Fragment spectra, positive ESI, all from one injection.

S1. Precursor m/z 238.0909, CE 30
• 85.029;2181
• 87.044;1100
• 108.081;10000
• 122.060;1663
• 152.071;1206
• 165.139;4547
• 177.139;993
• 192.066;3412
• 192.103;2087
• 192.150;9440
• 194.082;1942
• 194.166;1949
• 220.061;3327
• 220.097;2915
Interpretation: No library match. No formula scored well. Small ions: 152.071 C8H10NO2+, 122.060 C7H8NO+, 108.081 C7H10N+, 87.044 C4H7O2+, 85.029 C4H5O2+.

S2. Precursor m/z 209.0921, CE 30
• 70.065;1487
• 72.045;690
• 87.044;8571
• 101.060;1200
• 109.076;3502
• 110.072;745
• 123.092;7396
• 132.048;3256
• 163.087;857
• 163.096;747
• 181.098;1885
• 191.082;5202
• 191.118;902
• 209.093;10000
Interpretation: Ion C10H13N2O3+, likely [M+H]+ of C10H12N2O3; structure open.
Fragment ions: 70.065: C4H8N+ (loss of C6H5NO3); 72.045: C3H6NO+ (loss of C7H7NO2); 87.044: C4H7O2+ (loss of C6H6N2O); 101.060: C5H9O2+ (loss of C5H4N2O); 109.076: C6H9N2+ (loss of C4H4O3); 123.092: C7H11N2+ (loss of C3H2O3); 163.087: C9H11N2O+ (loss of CH2O2); 181.098: C9H13N2O2+ (loss of CO); 191.082: C10H11N2O2+ (loss of H2O); 209.093: precursor

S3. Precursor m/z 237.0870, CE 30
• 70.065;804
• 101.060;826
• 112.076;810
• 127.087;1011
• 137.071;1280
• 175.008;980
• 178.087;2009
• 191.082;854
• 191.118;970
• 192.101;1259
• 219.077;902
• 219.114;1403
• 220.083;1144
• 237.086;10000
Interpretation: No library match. No formula scored well. Mass differences fit H2O to 219.077, CH2O2 to 191.082. Small ions: 101.060 C5H9O2+, 70.065 C4H8N+.

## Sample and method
Instrument: Thermo Orbitrap Exploris 480
Study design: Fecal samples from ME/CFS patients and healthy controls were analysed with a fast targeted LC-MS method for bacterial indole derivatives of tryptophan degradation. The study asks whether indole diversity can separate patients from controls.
Sample: extract: 50% methanol, C18 solid phase extraction; clinical group: ME/CFS patient; material: feces; chromatography: Reversed phase; CORTECS UPLC T3 (50 x 2.1mm, 1.6um); condition: MECFS
Dataset: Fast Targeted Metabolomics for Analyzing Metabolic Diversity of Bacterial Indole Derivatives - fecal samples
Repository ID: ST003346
